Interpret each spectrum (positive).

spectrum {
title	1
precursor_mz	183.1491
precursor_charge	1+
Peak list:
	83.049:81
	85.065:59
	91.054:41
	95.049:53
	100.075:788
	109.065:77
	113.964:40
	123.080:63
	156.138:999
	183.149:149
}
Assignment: Likely formula C10H18N2O ([M+H]+, ion C10H19N2O+). Retention 5.7 min.
Annotated peaks: 83.049 C5H7O+ | 85.065 C5H9O+ | 91.054 C7H7+ | 95.049 C6H7O+ | 100.075 C5H10NO+ | 109.065 C7H9O+ | 123.080 C8H11O+ | 156.138 C9H18NO+ | 183.149 C10H19N2O+ (precursor)

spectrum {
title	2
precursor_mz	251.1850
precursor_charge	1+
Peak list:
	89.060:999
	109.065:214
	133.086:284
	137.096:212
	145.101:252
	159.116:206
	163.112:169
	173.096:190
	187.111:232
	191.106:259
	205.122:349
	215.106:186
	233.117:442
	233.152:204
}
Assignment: Tentatively Tetraethyleneglycol monobutyl ether, CCCCOCCOCCOCCOCCO or a related isomer (C12H26O5, [M+H]+). Class: Organooxygen compounds. Retention 5.6 min.
Annotated peaks: 89.060 C4H9O2+ | 109.065 C7H9O+ | 133.086 C6H13O3+ | 137.096 C9H13O+ | 163.112 C11H15O+
Candidates for C12H26O5 [M+H]+, with the chance of each: Tetraethyleneglycol monobutyl ether, CCCCOCCOCCOCCOCCO 40% | other 60%

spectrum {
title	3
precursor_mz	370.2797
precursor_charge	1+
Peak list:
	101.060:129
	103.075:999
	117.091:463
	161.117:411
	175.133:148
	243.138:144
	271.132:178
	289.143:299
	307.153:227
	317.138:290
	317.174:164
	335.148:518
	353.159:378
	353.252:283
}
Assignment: Likely formula C17H36O7 ([M+NH4]+, ion C17H40NO7+). Retention 5.6 min.

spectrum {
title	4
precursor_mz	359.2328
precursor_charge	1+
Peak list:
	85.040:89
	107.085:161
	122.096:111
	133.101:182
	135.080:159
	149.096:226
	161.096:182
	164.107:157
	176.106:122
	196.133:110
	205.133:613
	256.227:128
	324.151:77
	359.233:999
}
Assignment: Likely formula C21H30N2O3 ([M+H]+, ion C21H31N2O3+). Retention 5.5 min.
Annotated peaks: 85.040 C3H5N2O+ | 107.085 C8H11+ | 122.096 C8H12N+ | 133.101 C10H13+ | 135.080 C9H11O+ | 149.096 C10H13O+ | 161.096 C11H13O+ | 164.107 C10H14NO+ | 176.106 C11H14NO+ | 196.133 C11H18NO2+ | 205.133 C12H17N2O+ | 359.233 C21H31N2O3+ (precursor)

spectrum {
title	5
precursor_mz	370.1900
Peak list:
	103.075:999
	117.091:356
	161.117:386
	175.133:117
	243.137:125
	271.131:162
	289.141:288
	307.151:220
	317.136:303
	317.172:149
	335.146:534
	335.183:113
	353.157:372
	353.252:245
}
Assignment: By mass alone: 161.117 C8H17O3+, 117.091 C6H13O2+, 103.075 C5H11O2+. Retention 5.7 min.

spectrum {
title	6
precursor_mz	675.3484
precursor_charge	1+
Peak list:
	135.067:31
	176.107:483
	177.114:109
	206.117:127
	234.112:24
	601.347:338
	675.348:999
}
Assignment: Formula candidates: C35H51N2O11+ (100% of fragment height). Mass differences fit C2H2O3 to 601.347. Retention 5.6 min.

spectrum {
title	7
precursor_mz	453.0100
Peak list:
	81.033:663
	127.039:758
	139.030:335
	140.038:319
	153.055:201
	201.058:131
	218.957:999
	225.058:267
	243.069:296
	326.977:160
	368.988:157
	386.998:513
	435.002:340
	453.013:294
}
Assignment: By mass alone: 153.055 C8H9O3+, 127.039 C6H7O3+, 81.033 C5H5O+. Retention 5.6 min.

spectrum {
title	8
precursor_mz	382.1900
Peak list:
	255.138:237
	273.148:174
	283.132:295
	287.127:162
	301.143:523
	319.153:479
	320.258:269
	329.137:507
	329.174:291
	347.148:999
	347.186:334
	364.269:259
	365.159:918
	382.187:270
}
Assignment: Reads as metal adduct ion. Retention 5.5 min.
